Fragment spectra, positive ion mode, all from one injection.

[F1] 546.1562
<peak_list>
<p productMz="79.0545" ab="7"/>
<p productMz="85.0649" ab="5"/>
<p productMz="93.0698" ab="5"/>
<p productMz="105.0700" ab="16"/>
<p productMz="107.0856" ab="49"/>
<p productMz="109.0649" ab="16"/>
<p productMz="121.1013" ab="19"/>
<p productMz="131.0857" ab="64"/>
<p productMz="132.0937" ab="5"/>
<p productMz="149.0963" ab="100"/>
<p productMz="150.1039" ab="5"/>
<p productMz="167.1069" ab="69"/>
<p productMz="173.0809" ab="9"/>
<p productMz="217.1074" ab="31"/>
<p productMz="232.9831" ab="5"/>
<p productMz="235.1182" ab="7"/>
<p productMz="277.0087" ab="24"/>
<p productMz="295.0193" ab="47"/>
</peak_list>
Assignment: Candidate ion formulas, none certain: C21H28N3O14+ (score 0.15, explains 97%); C17H34NNaO15P+ (score 0.14, explains 100%). By mass alone: 149.0963 C10H13O+, 131.0857 C10H11+, 121.1013 C9H13+, 109.0649 C7H9O+, 107.0856 C8H11+, 105.0700 C8H9+, 79.0545 C6H7+. Elutes at 9.2 min.

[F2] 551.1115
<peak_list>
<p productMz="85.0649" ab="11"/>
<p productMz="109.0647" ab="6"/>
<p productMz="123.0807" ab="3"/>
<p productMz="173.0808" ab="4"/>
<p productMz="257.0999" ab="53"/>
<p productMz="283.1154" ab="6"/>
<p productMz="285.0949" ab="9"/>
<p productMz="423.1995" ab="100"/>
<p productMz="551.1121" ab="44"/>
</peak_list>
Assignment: By mass alone: 109.0647 C7H9O+, 85.0649 C5H9O+. Elutes at 9.2 min.

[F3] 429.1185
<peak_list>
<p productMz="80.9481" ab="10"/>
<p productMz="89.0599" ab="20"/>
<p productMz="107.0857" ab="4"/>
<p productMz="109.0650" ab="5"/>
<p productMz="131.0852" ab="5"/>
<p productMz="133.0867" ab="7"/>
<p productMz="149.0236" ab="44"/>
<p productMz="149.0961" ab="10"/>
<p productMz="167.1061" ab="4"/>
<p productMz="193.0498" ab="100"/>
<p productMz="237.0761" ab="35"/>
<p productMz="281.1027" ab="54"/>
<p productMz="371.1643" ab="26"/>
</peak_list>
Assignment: Tentative composition C22H21O9+. Likely class: Carboxylic acids and derivatives. (p = 0.82). Elutes at 9.3 min.
Annotated peaks: 281.1027 C14H17O6+; 237.0761 C12H13O5+; 193.0498 C10H9O4+; 167.1061 C10H15O2+; 149.0961 C10H13O+; 149.0236 C8H5O3+; 133.0867 C6H13O3+; 131.0852 C10H11+; 109.0650 C7H9O+; 107.0857 C8H11+; 89.0599 C4H9O2+

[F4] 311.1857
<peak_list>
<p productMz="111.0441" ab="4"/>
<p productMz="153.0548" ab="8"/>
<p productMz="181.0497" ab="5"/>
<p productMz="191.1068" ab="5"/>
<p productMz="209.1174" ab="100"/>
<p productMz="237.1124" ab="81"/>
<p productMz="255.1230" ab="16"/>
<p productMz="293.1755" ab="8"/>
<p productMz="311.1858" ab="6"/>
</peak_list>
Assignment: Tentative composition C17H27O5+. (p = 0.83). Elutes at 9.4 min.
Annotated peaks: 311.1858 C17H27O5+ precursor; 293.1755 C17H25O4+; 255.1230 C13H19O5+; 237.1124 C13H17O4+; 209.1174 C12H17O3+; 191.1068 C12H15O2+; 181.0497 C9H9O4+; 153.0548 C8H9O3+

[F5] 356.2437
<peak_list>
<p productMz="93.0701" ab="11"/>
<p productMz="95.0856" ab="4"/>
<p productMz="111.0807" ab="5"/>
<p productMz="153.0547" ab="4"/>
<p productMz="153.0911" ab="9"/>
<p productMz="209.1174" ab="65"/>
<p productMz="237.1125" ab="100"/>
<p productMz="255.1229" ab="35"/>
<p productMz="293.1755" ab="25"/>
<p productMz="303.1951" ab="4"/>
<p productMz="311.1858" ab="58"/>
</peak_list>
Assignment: Likely formula C19H30O5 ([M+NH4]+, ion C19H34NO5+). (p = 0.86). Elutes at 9.4 min.
Annotated peaks: 311.1858 C17H27O5+; 293.1755 C17H25O4+; 255.1229 C13H19O5+; 209.1174 C12H17O3+; 153.0911 C9H13O2+; 153.0547 C8H9O3+; 111.0807 C7H11O+; 93.0701 C7H9+

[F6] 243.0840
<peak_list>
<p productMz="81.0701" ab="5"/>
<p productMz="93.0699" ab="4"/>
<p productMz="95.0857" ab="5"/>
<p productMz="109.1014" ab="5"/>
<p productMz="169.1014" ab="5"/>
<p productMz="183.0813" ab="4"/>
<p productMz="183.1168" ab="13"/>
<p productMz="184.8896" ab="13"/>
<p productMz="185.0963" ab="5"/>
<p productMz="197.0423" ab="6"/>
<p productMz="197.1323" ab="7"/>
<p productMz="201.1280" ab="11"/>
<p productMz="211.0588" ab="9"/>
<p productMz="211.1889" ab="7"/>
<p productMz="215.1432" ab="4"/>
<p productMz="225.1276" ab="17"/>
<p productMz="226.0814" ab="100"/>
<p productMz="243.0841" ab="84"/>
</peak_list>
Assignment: Likely formula C15H14OS ([M+H]+, ion C15H15OS+). A better scan would help confirm this. (p = 0.74). Elutes at 9.4 min.
Chance of each structure for C15H14OS [M+H]+: 0.07 9,9-dimethylthioxanthene 10-oxide, CC1(C)c2ccccc2S(=O)c2ccccc21; 0.05 2,7-dimethyl-9H-thioxanthene 10-oxide, Cc1ccc2c(c1)Cc1cc(C)ccc1S2=O; 0.03 2-ethyl-8-methyldibenzothiophene 5-oxide, CCc1ccc2c(c1)-c1cc(C)ccc1S2=O; 0.03 1,2-dimethyl-9H-thioxanthene 10-oxide, Cc1ccc2c(c1C)Cc1ccccc1S2=O; 0.82 none of these
Annotated peaks: 243.0841 C15H15OS+ precursor; 226.0814 C15H14S+•; 197.0423 C13H9S+; 185.0963 C13H13O+; 183.1168 C14H15+; 183.0813 C13H11O+; 169.1014 C13H13+; 95.0857 C7H11+; 81.0701 C6H9+

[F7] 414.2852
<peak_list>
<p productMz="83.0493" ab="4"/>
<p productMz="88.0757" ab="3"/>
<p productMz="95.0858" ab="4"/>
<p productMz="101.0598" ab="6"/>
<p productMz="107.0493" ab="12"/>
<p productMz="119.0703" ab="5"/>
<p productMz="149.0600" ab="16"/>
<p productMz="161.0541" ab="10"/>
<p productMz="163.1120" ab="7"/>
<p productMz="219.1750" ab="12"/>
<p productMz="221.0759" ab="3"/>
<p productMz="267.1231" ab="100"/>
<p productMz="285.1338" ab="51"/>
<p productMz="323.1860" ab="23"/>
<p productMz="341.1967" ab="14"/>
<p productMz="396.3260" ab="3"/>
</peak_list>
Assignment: Ion formula C22H40NO6+; adduct and structure open. Elutes at 9.4 min.

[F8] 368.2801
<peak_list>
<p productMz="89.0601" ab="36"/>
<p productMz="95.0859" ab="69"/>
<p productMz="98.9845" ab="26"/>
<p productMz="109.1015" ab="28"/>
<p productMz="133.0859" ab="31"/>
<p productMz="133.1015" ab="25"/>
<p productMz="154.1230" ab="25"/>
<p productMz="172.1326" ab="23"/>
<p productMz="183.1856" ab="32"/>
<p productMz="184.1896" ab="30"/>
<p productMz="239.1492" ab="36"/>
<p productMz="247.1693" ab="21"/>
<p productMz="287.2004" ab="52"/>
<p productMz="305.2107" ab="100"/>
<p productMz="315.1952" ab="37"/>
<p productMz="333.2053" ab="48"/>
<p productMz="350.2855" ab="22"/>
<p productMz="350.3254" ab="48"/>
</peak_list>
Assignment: By mass alone: 154.1230 C9H16NO+, 133.1015 C10H13+, 133.0859 C6H13O3+, 109.1015 C8H13+, 95.0859 C7H11+, 89.0601 C4H9O2+. Elutes at 9.5 min.

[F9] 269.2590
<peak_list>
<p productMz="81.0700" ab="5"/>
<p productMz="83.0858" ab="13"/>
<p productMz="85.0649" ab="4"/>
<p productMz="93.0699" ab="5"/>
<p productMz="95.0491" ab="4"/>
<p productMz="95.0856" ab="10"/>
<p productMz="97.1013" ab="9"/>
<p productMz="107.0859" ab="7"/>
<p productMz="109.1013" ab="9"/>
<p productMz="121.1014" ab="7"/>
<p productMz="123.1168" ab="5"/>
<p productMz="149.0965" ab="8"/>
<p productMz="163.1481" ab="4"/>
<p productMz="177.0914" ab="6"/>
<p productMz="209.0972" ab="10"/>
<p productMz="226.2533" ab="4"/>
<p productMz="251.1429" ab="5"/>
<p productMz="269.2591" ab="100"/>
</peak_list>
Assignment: Losses from the precursor: HNCO to 226.2533. By mass alone: 123.1168 C9H15+, 109.1013 C8H13+, 97.1013 C7H13+, 95.0856 C7H11+, 85.0649 C5H9O+, 83.0858 C6H11+, 81.0700 C6H9+. Elutes at 9.5 min.

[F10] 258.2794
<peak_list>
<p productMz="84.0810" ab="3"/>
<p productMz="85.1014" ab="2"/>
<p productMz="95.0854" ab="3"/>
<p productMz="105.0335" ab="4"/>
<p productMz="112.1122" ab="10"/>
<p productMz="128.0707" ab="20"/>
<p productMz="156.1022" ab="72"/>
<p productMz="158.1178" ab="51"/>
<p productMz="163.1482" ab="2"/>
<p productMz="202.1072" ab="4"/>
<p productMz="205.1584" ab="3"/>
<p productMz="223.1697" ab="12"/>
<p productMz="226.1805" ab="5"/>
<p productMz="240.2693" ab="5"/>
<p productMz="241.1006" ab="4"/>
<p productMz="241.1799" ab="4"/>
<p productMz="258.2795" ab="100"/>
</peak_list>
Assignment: Tentative composition C16H36NO+. A better scan would help confirm this. Some main peaks are unassigned, so the spectrum may be mixed. Elutes at 9.5 min.

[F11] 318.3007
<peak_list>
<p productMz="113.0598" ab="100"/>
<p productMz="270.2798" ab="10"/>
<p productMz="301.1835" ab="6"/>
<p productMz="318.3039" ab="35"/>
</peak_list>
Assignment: Tentative composition C18H40NO3+. (p = 0.85). Elutes at 9.6 min.
Annotated peaks: 318.3039 C18H40NO3+ precursor; 270.2798 C17H36NO+; 113.0598 C6H9O2+

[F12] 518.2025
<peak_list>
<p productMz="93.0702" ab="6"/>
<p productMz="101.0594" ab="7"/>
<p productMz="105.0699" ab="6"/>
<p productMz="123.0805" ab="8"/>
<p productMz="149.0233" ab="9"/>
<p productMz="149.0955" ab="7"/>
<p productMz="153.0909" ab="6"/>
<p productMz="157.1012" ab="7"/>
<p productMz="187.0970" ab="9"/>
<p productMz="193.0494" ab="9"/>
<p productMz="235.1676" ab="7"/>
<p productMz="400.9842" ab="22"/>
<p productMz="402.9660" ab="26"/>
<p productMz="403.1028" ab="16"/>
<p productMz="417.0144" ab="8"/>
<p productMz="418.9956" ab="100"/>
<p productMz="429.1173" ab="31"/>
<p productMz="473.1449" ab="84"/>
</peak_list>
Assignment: Losses from the precursor: C2H7N to 473.1449. By mass alone: 157.1012 C12H13+, 123.0805 C8H11O+, 105.0699 C8H9+, 93.0702 C7H9+. Elutes at 9.6 min.

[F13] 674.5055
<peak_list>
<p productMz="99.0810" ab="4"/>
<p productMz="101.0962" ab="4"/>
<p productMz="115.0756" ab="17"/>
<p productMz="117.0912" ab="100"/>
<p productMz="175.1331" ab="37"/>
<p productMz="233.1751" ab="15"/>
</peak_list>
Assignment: Likely PPG (11), CC(O)COC(C)COC(C)COC(C)COC(C)COC(C)COC(C)COC(C)COC(C)COC(C)COC(C)CO (C33H68O12, [M+NH4]+). Likely class: Organooxygen compounds. (p = 0.71). Elutes at 9.6 min.
Chance of each structure for C33H68O12 [M+NH4]+: 0.71 PPG (11), CC(O)COC(C)COC(C)COC(C)COC(C)COC(C)COC(C)COC(C)COC(C)COC(C)COC(C)CO; 0.29 none of these
Annotated peaks: 233.1751 C12H25O4+; 175.1331 C9H19O3+; 117.0912 C6H13O2+; 115.0756 C6H11O2+; 101.0962 C6H13O+; 99.0810 C6H11O+

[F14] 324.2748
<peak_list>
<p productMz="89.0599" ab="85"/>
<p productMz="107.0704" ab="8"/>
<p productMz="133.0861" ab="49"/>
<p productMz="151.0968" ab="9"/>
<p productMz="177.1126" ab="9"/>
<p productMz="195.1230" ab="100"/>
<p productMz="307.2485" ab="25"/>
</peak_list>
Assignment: Likely CCCCCCCCOCCOCCOCCOCCO (C16H34O5, [M+NH4]+). Likely class: Organooxygen compounds. (p = 0.72). Elutes at 9.6 min.
Chance of each structure for C16H34O5 [M+NH4]+: 0.72 CCCCCCCCOCCOCCOCCOCCO; 0.28 none of these
Annotated peaks: 307.2485 C16H35O5+; 195.1230 C8H19O5+ (piece *OCCOCCOCCOCCO); 177.1126 C8H17O4+ (piece *CCOCCOCCOCCO); 151.0968 C6H15O4+ (piece *OCCOCCOCCO); 133.0861 C6H13O3+ (piece *CCOCCOCCO); 107.0704 C4H11O3+ (piece *OCCOCCO); 89.0599 C4H9O2+ (piece *CCOCCO)

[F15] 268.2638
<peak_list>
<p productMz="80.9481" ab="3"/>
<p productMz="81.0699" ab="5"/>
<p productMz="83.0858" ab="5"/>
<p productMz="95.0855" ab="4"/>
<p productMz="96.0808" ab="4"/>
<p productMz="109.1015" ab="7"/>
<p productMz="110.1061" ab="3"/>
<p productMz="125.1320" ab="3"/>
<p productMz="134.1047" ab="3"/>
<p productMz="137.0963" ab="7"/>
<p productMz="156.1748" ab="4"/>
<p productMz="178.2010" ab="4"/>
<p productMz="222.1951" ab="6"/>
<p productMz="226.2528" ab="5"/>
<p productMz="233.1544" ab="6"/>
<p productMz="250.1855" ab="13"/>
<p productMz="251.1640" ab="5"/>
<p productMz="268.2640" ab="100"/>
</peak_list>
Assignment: Tentative composition C17H34NO+. Elutes at 9.6 min.

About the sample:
Source given for the study: environmental samples
Acquired on: Q Exactive
Study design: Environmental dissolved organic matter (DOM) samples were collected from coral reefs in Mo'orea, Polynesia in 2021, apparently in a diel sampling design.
Material: reef water dissolved organic matter
Setting: coral reef
Project: Moorea2021 Diel PearlJam Recharge
